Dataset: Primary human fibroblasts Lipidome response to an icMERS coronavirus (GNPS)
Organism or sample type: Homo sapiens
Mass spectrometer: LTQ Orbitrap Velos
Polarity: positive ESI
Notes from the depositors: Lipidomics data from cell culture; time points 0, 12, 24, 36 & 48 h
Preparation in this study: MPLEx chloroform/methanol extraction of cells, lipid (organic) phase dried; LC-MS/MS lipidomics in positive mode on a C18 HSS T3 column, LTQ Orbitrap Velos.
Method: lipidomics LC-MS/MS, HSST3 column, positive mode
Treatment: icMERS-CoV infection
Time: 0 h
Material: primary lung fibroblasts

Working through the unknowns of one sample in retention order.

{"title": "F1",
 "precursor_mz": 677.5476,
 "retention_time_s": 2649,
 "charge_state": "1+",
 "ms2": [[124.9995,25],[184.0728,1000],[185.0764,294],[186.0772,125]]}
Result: Tentative composition C37H76N2O6P+. What was isolated is the M+2 isotope of that ion.

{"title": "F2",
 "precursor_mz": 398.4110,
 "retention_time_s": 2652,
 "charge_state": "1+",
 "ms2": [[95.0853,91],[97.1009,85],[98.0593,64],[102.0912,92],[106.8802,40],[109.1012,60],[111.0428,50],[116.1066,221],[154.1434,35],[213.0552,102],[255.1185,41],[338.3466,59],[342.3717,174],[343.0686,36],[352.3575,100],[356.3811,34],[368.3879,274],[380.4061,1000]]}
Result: Low-mass fragments fit 116.1066 C6H14NO+, 109.1012 C8H13+, 102.0912 C5H12NO+, 97.1009 C7H13+, 95.0853 C7H11+. Formula: undetermined. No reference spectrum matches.

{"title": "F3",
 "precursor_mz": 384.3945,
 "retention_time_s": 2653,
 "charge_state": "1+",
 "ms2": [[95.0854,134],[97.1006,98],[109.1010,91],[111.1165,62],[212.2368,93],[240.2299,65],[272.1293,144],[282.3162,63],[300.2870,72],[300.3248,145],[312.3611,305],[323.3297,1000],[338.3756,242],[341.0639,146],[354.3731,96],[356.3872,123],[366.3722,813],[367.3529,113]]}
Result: Low-mass fragments fit 111.1165 C8H15+, 109.1010 C8H13+, 97.1006 C7H13+, 95.0854 C7H11+. Formula: undetermined. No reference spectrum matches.

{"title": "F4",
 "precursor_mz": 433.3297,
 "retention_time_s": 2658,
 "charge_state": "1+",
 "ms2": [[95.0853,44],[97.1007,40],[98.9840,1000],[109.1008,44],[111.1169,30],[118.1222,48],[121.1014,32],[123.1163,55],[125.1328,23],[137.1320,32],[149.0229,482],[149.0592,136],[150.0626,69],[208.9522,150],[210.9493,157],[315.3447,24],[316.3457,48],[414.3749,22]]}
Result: Tentative composition C27H45O4+.

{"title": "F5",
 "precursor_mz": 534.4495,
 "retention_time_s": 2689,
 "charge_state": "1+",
 "ms2": [[93.8594,29],[95.0853,40],[109.1019,44,"C8H13+"],[121.1007,53,"C9H13+"],[123.0799,38],[123.1166,96,"C9H15+"],[158.1182,30],[199.1685,1000,"C12H23O2+"],[227.1999,268,"C14H27O2+"],[252.2664,39],[255.2301,76,"C16H31O2+"],[257.7274,29],[262.2489,46],[264.2679,348,"C18H34N+"],[282.2785,46,"C18H36NO+"],[307.3171,48],[516.4877,80]]}
Result: Tentative composition C33H60NO4+.

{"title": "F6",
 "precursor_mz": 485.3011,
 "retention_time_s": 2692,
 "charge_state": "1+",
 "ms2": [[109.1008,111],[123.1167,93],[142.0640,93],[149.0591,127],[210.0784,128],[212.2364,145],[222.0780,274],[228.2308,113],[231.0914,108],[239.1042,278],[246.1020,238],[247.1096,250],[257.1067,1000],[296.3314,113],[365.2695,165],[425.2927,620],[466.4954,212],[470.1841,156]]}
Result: Low-mass fragments fit 123.1167 C9H15+, 109.1008 C8H13+. Formula: undetermined. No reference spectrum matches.

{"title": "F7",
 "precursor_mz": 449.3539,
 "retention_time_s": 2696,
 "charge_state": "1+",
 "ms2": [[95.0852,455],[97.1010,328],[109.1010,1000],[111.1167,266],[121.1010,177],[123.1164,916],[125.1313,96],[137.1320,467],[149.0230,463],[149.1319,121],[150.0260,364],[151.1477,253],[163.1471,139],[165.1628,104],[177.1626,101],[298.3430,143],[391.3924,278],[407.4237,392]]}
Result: Low-mass fragments fit 165.1628 C12H21+, 163.1471 C12H19+, 151.1477 C11H19+, 149.1319 C11H17+, 137.1320 C10H17+, 123.1164 C9H15+, 121.1010 C9H13+, 111.1167 C8H15+, 109.1010 C8H13+, 97.1010 C7H13+, 95.0852 C7H11+. Formula: undetermined. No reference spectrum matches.

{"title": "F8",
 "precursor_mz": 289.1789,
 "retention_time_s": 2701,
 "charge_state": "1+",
 "ms2": [[95.0852,310,"C7H11+ loss of C11H14O3"],[97.0643,524,"C6H9O+ loss of C12H16O2"],[98.9845,267],[106.0858,886],[107.0847,201,"C8H11+ loss of C10H14O3"],[109.0645,476,"C7H9O+ loss of C11H16O2"],[109.1006,267,"C8H13+ loss of C10H12O3"],[111.0444,287,"C6H7O2+ loss of C12H18O"],[121.1007,401,"C9H13+ loss of C9H12O3"],[135.1169,337,"C10H15+ loss of C8H10O3"],[149.1322,357,"C11H17+ loss of C7H8O3"],[163.1476,338,"C12H19+ loss of C6H6O3"],[177.1638,253,"C13H21+ loss of C5H4O3"],[224.9644,261],[243.0613,195],[271.1660,395],[271.2048,376],[289.1772,1000,"C18H25O3+ precursor"]]}
Result: Tentative composition C18H25O3+.
Possible structures for C18H24O3 [M+H]+ (probability): 34% CC12CCC3C(CCC4=CC(=O)CCC43C)C1COC2=O | 6% CC1C2CCC3=CC(=O)C=CC3(C)C2CCC1(C)C(=O)O | 4% CC1(C)CCC2C(CCC3=CC(=O)C=CC32C)C1C(=O)O | 56% something else

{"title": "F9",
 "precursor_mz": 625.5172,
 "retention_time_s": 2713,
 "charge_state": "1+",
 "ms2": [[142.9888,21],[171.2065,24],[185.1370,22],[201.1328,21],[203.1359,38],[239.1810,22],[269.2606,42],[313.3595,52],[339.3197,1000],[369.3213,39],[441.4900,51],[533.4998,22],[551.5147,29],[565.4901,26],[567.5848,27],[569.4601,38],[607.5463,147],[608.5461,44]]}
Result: Tentative composition C41H69O4+. Some main peaks are unassigned, so the spectrum may be mixed.

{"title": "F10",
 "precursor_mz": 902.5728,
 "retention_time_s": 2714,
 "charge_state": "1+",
 "ms2": [[106.8781,61],[133.0878,43],[144.1559,40],[150.0312,46,"C4H9NO3P+"],[184.0728,229,"C5H15NO4P+"],[207.1793,43],[225.7815,40],[227.1995,179,"C14H27O2+"],[255.2284,40],[279.9044,44],[286.9895,1000],[304.9998,131],[309.2761,70],[384.7349,43],[485.2025,75],[534.0938,40],[647.2540,73],[741.4936,40,"C44H69O9+ loss of C3H16NO4P"]]}
Result: Tentative composition C47H85NO13P+. A better scan would help confirm this.

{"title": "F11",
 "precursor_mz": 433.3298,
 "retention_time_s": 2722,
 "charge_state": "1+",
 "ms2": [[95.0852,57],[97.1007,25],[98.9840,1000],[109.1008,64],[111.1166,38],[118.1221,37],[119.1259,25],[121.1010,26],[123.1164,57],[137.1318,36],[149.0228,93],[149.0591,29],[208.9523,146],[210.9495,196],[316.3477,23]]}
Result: Low-mass fragments fit 123.1164 C9H15+, 109.1008 C8H13+, 95.0852 C7H11+. Formula: undetermined. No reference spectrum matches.

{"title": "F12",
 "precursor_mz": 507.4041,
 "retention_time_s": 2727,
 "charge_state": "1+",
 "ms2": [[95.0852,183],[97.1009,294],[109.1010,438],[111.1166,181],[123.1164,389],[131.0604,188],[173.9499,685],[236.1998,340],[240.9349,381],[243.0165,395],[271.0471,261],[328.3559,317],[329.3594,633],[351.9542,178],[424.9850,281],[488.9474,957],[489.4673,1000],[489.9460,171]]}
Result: Low-mass fragments fit 131.0604 C8H7N2+, 123.1164 C9H15+, 111.1166 C8H15+, 109.1010 C8H13+, 97.1009 C7H13+, 95.0852 C7H11+. Formula: undetermined. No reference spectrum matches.

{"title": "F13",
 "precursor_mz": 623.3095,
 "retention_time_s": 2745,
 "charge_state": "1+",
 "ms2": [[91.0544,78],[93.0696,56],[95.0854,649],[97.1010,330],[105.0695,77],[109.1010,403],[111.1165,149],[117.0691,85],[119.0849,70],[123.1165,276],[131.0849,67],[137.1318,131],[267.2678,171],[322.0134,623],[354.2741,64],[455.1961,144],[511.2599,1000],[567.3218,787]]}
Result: Low-mass fragments fit 137.1318 C10H17+, 131.0849 C10H11+, 123.1165 C9H15+, 119.0849 C9H11+, 117.0691 C9H9+, 111.1165 C8H15+, 109.1010 C8H13+, 105.0695 C8H9+, 97.1010 C7H13+, 95.0854 C7H11+, 93.0696 C7H9+, 91.0544 C7H7+. Formula candidates: C38H43N2O6+, score 0.15. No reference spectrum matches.

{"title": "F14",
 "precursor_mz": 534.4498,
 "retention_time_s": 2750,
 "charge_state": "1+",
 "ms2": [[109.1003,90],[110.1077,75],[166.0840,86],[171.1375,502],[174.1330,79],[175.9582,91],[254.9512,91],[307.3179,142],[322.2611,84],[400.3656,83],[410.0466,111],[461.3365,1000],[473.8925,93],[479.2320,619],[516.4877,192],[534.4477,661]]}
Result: Tentative composition C33H60NO4+. A better scan would help confirm this.

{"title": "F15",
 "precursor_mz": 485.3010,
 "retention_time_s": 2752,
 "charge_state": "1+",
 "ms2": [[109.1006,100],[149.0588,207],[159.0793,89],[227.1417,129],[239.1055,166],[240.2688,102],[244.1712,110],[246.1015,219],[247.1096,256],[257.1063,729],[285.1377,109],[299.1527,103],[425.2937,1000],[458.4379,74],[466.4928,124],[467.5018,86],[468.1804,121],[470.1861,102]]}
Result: Tentative composition C28H41N2O5+. A better scan would help confirm this.
